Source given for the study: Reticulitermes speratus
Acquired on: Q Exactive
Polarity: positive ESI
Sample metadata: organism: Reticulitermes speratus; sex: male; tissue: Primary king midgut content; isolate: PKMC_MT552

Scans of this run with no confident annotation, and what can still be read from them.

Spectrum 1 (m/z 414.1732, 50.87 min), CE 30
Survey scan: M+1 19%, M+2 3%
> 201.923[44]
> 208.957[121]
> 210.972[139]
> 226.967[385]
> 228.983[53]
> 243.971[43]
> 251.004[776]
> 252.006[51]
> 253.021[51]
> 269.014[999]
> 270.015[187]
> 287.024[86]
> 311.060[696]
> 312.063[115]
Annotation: Reads as iron adduct ion (FeC16H38O6S+). (p = 0.77)

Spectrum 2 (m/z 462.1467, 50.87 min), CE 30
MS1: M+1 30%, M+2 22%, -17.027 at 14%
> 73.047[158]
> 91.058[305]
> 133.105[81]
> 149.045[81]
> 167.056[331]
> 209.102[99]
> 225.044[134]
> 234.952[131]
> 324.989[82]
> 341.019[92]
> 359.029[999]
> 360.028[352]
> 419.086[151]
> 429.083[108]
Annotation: Reads as siloxane background ion. (p = 0.95)

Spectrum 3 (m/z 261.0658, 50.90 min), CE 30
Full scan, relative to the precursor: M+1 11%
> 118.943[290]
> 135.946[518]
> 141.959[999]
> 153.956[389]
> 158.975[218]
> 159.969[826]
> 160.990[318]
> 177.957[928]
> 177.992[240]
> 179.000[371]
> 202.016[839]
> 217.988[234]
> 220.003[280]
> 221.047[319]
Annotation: Reads as iron adduct ion (FeC9H19NO4+). (p = 0.83)

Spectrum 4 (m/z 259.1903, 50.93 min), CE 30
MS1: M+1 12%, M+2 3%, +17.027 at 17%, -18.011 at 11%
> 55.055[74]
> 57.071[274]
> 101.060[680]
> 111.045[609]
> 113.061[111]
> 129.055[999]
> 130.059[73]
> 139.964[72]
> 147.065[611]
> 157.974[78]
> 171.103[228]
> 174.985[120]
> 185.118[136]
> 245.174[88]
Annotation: Likely Mono(2-ethylhexyl) adipate, CCCCC(CC)COC(=O)CCCCC(=O)O or a close isomer (C14H26O4, [M+H]+). Class: Fatty Acyls. (p = 0.79).
Structure candidates for C14H26O4 [M+H]+, most likely first: Mono(2-ethylhexyl) adipate, CCCCC(CC)COC(=O)CCCCC(=O)O: 0.19; Diisobutyl adipate, CC(C)COC(=O)CCCCC(=O)OCC(C)C: 0.04; not listed: 0.77

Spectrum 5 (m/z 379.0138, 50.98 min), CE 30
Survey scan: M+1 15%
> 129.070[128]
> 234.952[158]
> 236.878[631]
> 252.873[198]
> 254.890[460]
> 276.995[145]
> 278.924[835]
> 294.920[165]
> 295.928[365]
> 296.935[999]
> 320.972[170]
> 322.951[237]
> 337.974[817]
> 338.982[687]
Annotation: Reads as inorganic or metal-containing ion. (p = 0.80)

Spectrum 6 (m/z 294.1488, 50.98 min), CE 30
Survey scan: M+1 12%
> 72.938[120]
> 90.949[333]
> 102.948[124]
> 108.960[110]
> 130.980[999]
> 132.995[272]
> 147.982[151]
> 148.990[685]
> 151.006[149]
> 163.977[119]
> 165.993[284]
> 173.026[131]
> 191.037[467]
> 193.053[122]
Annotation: Reads as iron adduct ion (FeC12H30O4+). (p = 0.83)

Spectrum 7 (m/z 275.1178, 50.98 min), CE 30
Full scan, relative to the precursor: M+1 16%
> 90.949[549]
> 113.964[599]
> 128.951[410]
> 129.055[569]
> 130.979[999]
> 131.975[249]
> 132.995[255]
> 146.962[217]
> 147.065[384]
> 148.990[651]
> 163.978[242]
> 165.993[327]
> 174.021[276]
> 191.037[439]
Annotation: Reads as iron adduct ion (FeC11H25NO3+). (p = 0.91)

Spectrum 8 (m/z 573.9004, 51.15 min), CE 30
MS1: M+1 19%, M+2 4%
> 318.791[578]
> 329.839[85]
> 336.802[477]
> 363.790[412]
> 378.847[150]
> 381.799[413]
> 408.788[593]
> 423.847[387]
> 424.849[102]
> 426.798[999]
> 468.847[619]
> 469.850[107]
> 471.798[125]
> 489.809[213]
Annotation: Reads as inorganic or metal-containing ion. (p = 0.80)

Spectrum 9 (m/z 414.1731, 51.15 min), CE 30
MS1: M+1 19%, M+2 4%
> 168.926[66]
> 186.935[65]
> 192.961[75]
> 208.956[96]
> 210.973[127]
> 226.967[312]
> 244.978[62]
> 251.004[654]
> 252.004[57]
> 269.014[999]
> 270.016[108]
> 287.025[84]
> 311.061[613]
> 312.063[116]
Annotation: Reads as iron adduct ion (FeC16H38O6S+). (p = 0.77)

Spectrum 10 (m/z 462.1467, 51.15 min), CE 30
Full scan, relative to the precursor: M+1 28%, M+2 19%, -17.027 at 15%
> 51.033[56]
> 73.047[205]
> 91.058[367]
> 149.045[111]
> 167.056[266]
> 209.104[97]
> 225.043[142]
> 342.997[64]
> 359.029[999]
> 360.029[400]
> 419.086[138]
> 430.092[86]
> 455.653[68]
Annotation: Reads as siloxane background ion. (p = 0.95)

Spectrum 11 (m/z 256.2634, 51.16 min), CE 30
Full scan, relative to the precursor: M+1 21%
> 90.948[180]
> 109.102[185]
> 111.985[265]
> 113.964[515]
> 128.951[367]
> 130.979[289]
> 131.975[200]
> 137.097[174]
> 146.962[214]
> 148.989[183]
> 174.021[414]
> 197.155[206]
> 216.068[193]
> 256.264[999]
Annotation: Tentative composition C16H34NO+. This spectrum alone may not be enough to confirm it. Much of the strong signal is not assigned to this ion.

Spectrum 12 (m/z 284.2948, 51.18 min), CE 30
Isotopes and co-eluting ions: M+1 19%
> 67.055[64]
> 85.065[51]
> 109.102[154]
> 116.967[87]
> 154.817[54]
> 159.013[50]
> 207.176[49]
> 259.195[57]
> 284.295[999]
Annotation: The ion is C18H38NO+.

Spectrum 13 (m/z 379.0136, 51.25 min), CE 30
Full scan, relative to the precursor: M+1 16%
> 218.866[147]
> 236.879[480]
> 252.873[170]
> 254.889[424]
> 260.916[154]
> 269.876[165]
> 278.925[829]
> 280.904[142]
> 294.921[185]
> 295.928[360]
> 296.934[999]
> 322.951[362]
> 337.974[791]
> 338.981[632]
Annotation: Reads as inorganic or metal-containing ion. (p = 0.80)

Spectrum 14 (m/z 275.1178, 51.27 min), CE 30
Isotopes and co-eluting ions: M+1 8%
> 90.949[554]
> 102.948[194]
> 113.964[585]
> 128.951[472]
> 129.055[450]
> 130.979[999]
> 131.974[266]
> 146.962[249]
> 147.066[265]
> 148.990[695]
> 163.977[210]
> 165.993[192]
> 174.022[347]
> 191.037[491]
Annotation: Reads as iron adduct ion (FeC11H25NO3+). (p = 0.91)

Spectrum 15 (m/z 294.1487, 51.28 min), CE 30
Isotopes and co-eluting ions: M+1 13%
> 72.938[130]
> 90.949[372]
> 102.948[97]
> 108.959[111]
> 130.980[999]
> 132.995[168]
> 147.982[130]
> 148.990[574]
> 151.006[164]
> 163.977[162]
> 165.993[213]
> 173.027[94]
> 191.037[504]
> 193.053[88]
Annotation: Reads as iron adduct ion (FeC12H30O4+). (p = 0.83)

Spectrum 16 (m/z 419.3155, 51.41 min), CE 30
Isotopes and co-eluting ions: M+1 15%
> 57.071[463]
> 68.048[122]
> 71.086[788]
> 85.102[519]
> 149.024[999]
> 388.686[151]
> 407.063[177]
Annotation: Ion C26H43O4+, likely [M+H]+ of C26H42O4; structure open. Class: Benzene and substituted derivatives. (p = 0.97).
Structure candidates for C26H42O4 [M+H]+, most likely first: Diisononyl phthalate, CC(C)CCCCCCOC(=O)c1ccccc1C(=O)OCCCCCCC(C)C: 0.30; Bis(3,5,5-trimethylhexyl) phthalate, CC(CCOC(=O)c1ccccc1C(=O)OCCC(C)CC(C)(C)C)CC(C)(C)C: 0.05; bis(2,4-dimethylheptyl) benzene-1,2-dicarboxylate, CCCC(C)CC(C)COC(=O)c1ccccc1C(=O)OCC(C)CC(C)CCC: 0.03; not listed: 0.62

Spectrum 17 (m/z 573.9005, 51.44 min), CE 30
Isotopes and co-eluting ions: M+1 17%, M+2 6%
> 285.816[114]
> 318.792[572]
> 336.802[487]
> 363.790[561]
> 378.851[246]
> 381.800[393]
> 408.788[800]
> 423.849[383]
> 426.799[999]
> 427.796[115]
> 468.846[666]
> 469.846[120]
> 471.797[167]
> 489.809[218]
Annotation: Reads as inorganic or metal-containing ion. (p = 0.80)

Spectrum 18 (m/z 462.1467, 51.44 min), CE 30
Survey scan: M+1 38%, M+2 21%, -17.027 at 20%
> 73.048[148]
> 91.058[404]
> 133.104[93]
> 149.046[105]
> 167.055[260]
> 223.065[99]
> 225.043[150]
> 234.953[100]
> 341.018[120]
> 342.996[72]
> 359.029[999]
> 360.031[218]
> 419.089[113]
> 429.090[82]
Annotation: Reads as siloxane background ion. (p = 0.95)

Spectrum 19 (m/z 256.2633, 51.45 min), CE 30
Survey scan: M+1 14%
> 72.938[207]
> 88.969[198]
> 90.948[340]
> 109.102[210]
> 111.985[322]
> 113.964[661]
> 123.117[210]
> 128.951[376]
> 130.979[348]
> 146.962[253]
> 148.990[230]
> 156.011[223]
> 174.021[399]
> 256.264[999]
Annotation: Tentative composition C16H34NO+. This spectrum alone may not be enough to confirm it. Much of the strong signal is not assigned to this ion.

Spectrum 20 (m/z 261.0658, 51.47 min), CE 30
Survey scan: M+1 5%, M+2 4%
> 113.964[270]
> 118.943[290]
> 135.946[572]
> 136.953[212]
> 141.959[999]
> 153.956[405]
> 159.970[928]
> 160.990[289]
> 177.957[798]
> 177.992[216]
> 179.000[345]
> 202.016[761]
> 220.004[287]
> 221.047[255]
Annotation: Reads as iron adduct ion (FeC9H19NO4+). (p = 0.83)

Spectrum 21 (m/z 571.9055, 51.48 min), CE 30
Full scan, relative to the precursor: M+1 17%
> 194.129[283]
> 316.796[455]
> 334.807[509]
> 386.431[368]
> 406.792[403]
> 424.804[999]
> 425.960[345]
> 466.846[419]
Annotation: Reads as inorganic or metal-containing ion. (p = 0.80)

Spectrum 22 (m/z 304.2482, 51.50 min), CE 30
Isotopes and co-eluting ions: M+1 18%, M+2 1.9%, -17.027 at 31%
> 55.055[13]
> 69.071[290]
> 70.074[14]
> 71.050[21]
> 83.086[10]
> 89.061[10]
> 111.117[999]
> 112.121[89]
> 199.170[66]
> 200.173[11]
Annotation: Likely 2,2,4-Trimethyl-1,3-pentadienol diisobutyrate, CC(C)C(=O)OCC(C)(C)C(OC(=O)C(C)C)C(C)C (C16H30O4, [M+NH4]+). Class: Carboxylic acids and derivatives. (p = 0.87).
Structure candidates for C16H30O4 [M+NH4]+, most likely first: 2,2,4-Trimethyl-1,3-pentadienol diisobutyrate, CC(C)C(=O)OCC(C)(C)C(OC(=O)C(C)C)C(C)C: 0.87; (3-butanoyloxy-2,2,4-trimethylpentyl) butanoate, CCCC(=O)OCC(C)(C)C(OC(=O)CCC)C(C)C: 0.04; not listed: 0.09

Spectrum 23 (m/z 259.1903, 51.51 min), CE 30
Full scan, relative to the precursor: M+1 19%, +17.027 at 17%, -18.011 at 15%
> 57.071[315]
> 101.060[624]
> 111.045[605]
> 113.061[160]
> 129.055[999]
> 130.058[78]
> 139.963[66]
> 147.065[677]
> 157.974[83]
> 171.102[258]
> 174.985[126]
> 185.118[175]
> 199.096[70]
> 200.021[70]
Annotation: Tentatively dibutyladipate, CCCCOC(=O)CCCCC(=O)OCCCC (C14H26O4, [M+H]+). Class: Fatty Acyls. (p = 0.54).
Structure candidates for C14H26O4 [M+H]+, most likely first: dibutyladipate, CCCCOC(=O)CCCCC(=O)OCCCC: 0.54; Diisobutyl adipate, CC(C)COC(=O)CCCCC(=O)OCC(C)C: 0.19; not listed: 0.27

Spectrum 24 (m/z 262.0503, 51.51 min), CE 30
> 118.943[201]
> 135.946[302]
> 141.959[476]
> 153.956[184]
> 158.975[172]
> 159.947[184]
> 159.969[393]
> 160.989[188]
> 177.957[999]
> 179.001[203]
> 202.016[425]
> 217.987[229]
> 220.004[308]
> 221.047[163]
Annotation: Reads as inorganic or metal-containing ion. (p = 0.80)

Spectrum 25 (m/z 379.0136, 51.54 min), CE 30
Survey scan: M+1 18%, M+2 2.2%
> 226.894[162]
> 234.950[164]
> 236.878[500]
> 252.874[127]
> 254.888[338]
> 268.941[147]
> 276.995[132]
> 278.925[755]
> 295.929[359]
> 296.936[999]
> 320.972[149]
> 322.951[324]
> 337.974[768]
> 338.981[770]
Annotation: Reads as inorganic or metal-containing ion. (p = 0.80)

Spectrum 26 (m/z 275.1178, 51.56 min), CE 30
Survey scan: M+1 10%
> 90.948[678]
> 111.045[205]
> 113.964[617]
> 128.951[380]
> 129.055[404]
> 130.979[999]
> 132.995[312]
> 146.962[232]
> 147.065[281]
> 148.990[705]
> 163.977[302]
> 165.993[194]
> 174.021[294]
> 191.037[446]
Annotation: Reads as iron adduct ion (FeC11H25NO3+). (p = 0.91)

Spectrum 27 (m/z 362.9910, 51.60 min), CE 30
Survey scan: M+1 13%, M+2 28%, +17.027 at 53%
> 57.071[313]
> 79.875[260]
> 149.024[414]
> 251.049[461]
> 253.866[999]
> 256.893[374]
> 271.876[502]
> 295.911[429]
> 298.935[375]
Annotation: Reads as inorganic or metal-containing ion. (p = 0.80)

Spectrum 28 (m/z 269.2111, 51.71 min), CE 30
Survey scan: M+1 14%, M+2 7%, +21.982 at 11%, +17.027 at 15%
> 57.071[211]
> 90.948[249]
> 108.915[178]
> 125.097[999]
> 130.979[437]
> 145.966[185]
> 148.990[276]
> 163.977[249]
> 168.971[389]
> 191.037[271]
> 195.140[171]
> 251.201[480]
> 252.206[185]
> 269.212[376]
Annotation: The ion is C16H29O3+. This ion alone may not settle the call. Much of the strong signal is not assigned to this ion.

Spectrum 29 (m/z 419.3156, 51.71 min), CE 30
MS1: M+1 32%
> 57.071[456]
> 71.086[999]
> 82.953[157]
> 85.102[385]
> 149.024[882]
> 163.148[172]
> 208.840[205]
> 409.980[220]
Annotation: Ion C26H43O4+, likely [M+H]+ of C26H42O4; structure open. Class: Benzene and substituted derivatives. (p = 0.95).
Structure candidates for C26H42O4 [M+H]+, most likely first: Diisononyl phthalate, CC(C)CCCCCCOC(=O)c1ccccc1C(=O)OCCCCCCC(C)C: 0.30; Bis(3,5,5-trimethylhexyl) phthalate, CC(CCOC(=O)c1ccccc1C(=O)OCCC(C)CC(C)(C)C)CC(C)(C)C: 0.05; bis(2,4-dimethylheptyl) benzene-1,2-dicarboxylate, CCCC(C)CC(C)COC(=O)c1ccccc1C(=O)OCC(C)CC(C)CCC: 0.03; not listed: 0.62
